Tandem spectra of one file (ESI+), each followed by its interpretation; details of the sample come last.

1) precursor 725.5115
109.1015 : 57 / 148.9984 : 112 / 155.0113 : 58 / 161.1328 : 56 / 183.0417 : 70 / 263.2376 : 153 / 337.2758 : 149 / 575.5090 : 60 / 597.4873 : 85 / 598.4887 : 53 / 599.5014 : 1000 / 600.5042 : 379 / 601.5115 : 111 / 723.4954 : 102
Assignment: C41H74O8P+; most likely C41H73O8P as [M+H]+. No structure assigned. (p = 0.97). Retention 9.6 min.
Peak formulas, by exact mass: 109.1015 C8H13+; 155.0113 C3H8O5P+; 161.1328 C12H17+; 263.2376 C18H31O+; 337.2758 C21H37O3+; 575.5090 C37H67O4+ (loss of C4H7O4P)
Ranked candidates for C41H73O8P [M+H]+: CCCCCC=CCC=CCCCCCCCC(=O)OCC(COP(=O)(O)OCC)OC(=O)CCCCCCCC=CCC=CCCCCC 0.30; CCC=CCC=CCC=CCCCCCCCCCC(=O)OC(COC(=O)CCCCCCCC=CCCCCCC)COP(=O)(O)OCC 0.09; something else 0.61

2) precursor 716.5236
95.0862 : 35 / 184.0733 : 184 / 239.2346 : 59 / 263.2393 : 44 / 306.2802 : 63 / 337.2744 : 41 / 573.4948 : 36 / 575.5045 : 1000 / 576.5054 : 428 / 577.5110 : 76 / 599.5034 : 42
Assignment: Ion formula C39H75NO8P+; adduct and structure open. A better scan would help confirm this. Retention 9.6 min.

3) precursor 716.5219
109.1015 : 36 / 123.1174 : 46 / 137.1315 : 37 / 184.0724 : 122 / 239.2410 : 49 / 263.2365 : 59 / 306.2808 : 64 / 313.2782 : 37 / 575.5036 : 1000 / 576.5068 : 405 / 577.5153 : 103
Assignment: Ion formula C39H75NO8P+; adduct and structure open. A better scan would help confirm this. Retention 9.7 min.

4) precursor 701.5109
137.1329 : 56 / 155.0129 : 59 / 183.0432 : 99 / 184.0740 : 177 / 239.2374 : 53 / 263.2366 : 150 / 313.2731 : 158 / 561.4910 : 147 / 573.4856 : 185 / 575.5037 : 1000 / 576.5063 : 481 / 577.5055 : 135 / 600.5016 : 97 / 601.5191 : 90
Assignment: Fragments with one fitting formula: 137.1329 C10H17+. Retention 9.7 min.

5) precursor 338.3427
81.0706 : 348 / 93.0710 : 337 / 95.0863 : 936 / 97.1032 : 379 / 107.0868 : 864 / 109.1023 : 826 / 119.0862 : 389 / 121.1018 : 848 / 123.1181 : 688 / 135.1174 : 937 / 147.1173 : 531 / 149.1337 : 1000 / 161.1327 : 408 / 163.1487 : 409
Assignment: C22H44NO+; most likely C22H43NO as [M+H]+. No structure assigned. (p = 0.86). Retention 9.8 min.
Peak formulas, by exact mass: 81.0706 C6H9+; 93.0710 C7H9+; 95.0863 C7H11+; 107.0868 C8H11+; 109.1023 C8H13+; 119.0862 C9H11+; 121.1018 C9H13+; 123.1181 C9H15+; 135.1174 C10H15+; 147.1173 C11H15+ (loss of C11H29NO); 149.1337 C11H17+ (loss of C11H27NO); 161.1327 C12H17+ (loss of C10H27NO); 163.1487 C12H19+ (loss of C10H25NO)

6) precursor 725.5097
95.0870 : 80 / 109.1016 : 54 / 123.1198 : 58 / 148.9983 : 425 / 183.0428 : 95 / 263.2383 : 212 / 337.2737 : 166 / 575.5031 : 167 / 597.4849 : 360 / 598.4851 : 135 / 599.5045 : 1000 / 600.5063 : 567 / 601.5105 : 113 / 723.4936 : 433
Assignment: Best ion formula, uncertain: C41H74O8P+. A better scan would help confirm this. Retention 9.9 min.

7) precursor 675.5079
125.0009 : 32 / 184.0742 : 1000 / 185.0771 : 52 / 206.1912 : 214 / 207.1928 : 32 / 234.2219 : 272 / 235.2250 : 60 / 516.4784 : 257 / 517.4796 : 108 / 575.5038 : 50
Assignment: Tentatively the lipid SM 31:2;O3 (C36H71N2O7P, [M+H]+). (p = 0.59). Retention 9.9 min.
Peak formulas, by exact mass: 184.0742 C5H15NO4P+; 206.1912 C14H24N+

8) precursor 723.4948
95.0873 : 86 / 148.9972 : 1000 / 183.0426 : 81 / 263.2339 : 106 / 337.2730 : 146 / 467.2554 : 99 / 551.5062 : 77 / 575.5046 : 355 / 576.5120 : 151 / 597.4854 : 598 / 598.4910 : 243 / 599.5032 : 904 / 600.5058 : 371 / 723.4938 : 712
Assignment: No confident match or formula. Retention 10.1 min.

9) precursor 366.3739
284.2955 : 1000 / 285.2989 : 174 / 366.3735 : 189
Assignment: [M+H]+ of C24H47NO; probably N-cyclohexyloctadecanamide, CCCCCCCCCCCCCCCCCC(=O)NC1CCCCC1 or a near isomer. Class: Fatty Acyls. (p = 0.78). Retention 10.2 min.
Peak formulas, by exact mass: 284.2955 C18H38NO+ (loss of C6H10); 366.3735 precursor
Ranked candidates for C24H47NO [M+H]+: N-cyclohexyloctadecanamide, CCCCCCCCCCCCCCCCCC(=O)NC1CCCCC1 0.78; something else 0.22

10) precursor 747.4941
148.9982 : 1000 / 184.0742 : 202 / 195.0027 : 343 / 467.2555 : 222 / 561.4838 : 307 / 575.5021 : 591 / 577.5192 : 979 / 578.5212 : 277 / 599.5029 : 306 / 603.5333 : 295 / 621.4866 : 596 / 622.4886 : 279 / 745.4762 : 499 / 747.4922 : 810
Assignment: Unknown. Retention 10.2 min.

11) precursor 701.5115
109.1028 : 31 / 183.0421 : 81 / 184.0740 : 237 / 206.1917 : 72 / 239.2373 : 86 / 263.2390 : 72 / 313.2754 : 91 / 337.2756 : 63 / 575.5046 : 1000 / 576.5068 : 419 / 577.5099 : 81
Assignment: Ion formula C39H74O8P+; adduct and structure open. Retention 10.3 min.

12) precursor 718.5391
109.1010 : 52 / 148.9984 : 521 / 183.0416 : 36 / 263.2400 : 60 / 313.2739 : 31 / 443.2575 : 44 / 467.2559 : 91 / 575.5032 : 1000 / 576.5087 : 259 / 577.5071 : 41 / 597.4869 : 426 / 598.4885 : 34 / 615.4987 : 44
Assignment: Best ion formula, uncertain: C39H77NO8P+. Another ion of the same compound would help confirm this. Retention 10.6 min.

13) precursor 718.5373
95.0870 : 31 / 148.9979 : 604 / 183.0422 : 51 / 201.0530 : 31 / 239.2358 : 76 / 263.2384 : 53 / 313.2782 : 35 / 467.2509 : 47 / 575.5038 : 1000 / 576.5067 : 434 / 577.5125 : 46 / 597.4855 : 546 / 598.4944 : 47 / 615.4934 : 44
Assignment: Ion formula C39H77NO8P+; adduct and structure open. Retention 10.7 min.

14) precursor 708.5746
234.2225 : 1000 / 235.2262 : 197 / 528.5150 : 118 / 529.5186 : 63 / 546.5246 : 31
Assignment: Probably HexCer 36:2;O2, C42H79NO8, as [M+H-H2O]+. (p = 0.81). Retention 10.8 min.
Peak formulas, by exact mass: 234.2225 C16H28N+

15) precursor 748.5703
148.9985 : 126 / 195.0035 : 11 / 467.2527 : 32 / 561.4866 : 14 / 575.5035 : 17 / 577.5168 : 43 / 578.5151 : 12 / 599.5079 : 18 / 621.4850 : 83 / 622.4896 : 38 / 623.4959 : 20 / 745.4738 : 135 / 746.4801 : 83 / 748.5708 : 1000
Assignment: Best ion formula, uncertain: C42H79NNaO8+. Another ion of the same compound would help confirm this. Retention 10.8 min.

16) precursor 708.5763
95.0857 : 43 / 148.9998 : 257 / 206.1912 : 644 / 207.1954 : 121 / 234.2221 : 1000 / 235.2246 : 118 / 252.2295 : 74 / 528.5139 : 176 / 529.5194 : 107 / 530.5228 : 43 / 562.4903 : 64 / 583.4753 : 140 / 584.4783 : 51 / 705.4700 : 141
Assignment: Best ion formula, uncertain: C42H78NO7+. A better scan would help confirm this. Retention 10.8 min.

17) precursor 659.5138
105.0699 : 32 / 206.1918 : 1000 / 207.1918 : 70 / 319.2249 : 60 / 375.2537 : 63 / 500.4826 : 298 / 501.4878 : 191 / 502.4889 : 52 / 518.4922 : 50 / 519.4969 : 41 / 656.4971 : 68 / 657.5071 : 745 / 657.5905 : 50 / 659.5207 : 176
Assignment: Tentatively the lipid PE-Cer 34:2;O2 (C36H71N2O6P, [M+H]+). Retention 10.9 min.

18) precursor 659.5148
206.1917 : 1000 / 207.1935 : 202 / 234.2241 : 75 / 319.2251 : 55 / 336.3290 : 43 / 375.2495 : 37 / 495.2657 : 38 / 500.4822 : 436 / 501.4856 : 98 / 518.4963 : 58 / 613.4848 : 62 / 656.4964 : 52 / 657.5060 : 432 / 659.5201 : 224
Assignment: Probably PE-Cer 34:2;O2, C36H71N2O6P, as [M+H]+. Retention 11.0 min.

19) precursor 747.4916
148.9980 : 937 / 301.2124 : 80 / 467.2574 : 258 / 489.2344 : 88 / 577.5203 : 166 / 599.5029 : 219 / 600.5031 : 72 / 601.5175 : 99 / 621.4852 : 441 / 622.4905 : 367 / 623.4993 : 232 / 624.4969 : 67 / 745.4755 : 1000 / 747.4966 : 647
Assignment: Ion formula C41H73NaO8P+; adduct and structure open. (p = 0.95). Retention 11.0 min.
Peak formulas, by exact mass: 148.9980 C2H7NaO4P+; 599.5029 C37H68NaO4+ (loss of C4H5O4P); 747.4966 precursor

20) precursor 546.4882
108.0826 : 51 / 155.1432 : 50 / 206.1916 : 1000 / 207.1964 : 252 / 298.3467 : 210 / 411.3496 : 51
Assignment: Best ion formula, uncertain: C35H64NO3+. (p = 0.56). Retention 11.2 min.
Peak formulas, by exact mass: 155.1432 C10H19O+; 206.1916 C14H24N+

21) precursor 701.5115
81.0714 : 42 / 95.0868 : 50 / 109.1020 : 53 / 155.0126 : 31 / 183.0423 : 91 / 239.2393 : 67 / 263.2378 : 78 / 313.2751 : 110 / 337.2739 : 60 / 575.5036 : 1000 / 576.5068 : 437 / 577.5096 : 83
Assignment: Ion formula C39H74O8P+; adduct and structure open. Retention 11.3 min.

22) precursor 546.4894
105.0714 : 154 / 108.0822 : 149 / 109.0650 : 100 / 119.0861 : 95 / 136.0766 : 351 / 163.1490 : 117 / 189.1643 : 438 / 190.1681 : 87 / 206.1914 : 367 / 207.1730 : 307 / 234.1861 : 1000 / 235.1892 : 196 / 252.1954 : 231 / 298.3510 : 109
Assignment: [M+H]+ of C35H63NO3; probably CCCCCCCCCCCCCCCCCCCCCCCCCCC(=O)NCCc1ccc(O)c(O)c1 or a near isomer. A better scan would help confirm this. (p = 0.77). Retention 11.3 min.
Peak formulas, by exact mass: 105.0714 C8H9+; 108.0822 C7H10N+; 109.0650 C7H9O+; 119.0861 C9H11+; 136.0766 C8H10NO+; 163.1490 C12H19+; 189.1643 C14H21+; 206.1914 C14H24N+; 234.1861 C15H24NO+
Ranked candidates for C35H63NO3 [M+H]+: CCCCCCCCCCCCCCCCCCCCCCCCCCC(=O)NCCc1ccc(O)c(O)c1 0.77; something else 0.23

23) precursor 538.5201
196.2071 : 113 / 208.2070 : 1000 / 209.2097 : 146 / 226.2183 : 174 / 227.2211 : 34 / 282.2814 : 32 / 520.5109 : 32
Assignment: Tentatively the lipid Cer 34:1;O2 (C34H67NO3, [M+H]+). (p = 0.56). Retention 11.4 min.
Peak formulas, by exact mass: 196.2071 C13H26N+; 208.2070 C14H26N+; 226.2183 C14H28NO+

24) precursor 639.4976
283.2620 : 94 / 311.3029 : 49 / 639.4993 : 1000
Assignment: Best ion formula, uncertain: C41H67O5+. A better scan would help confirm this. Retention 11.6 min.

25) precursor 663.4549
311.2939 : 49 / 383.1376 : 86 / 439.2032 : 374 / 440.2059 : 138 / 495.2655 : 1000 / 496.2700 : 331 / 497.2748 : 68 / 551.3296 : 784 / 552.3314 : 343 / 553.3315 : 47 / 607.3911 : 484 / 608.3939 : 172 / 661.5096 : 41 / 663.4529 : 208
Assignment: Best ion formula, uncertain: C42H64O4P+. Another ion of the same compound would help confirm this. Retention 11.8 min.

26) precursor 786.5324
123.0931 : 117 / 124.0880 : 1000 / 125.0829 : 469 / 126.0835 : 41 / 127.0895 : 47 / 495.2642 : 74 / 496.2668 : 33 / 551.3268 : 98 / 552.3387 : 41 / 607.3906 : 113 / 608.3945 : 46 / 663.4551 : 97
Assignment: Fragments with one fitting formula: 125.0829 C5H9N4+, 123.0931 C7H11N2+. Retention 11.8 min.

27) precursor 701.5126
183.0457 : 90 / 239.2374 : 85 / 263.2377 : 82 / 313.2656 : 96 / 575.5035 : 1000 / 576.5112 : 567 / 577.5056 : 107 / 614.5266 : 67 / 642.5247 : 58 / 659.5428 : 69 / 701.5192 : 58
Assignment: Best ion formula, uncertain: C39H74O8P+. A better scan would help confirm this. Retention 11.9 min.

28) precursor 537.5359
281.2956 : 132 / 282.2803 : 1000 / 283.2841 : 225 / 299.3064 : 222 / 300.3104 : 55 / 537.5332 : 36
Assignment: Tentatively N-[2-(hexadecanoylamino)ethyl]hexadecanamide, CCCCCCCCCCCCCCCC(=O)NCCNC(=O)CCCCCCCCCCCCCCC or a related isomer (C34H68N2O2, [M+H]+). (p = 0.68). Retention 12.0 min.
Peak formulas, by exact mass: 282.2803 C18H36NO+; 299.3064 C18H39N2O+; 537.5332 precursor
Ranked candidates for C34H68N2O2 [M+H]+: N-[2-(hexadecanoylamino)ethyl]hexadecanamide, CCCCCCCCCCCCCCCC(=O)NCCNC(=O)CCCCCCCCCCCCCCC 0.68; something else 0.32

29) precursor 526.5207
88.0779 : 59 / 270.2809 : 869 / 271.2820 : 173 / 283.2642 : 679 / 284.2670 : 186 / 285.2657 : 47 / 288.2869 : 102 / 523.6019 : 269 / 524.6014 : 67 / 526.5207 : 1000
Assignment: Best ion formula, uncertain: C33H68NO3+. The call may need more than this one scan. (p = 0.73). Retention 12.0 min.
Peak formulas, by exact mass: 270.2809 C17H36NO+; 283.2642 C18H35O2+; 526.5207 precursor

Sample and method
Source given for the study: food metagenome
MS platform: maXis
Extract: ethanol-water (19:1)
Method: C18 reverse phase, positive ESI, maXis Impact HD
Material: black ant
Study: GFOP - Food - Italy - Italy plate2
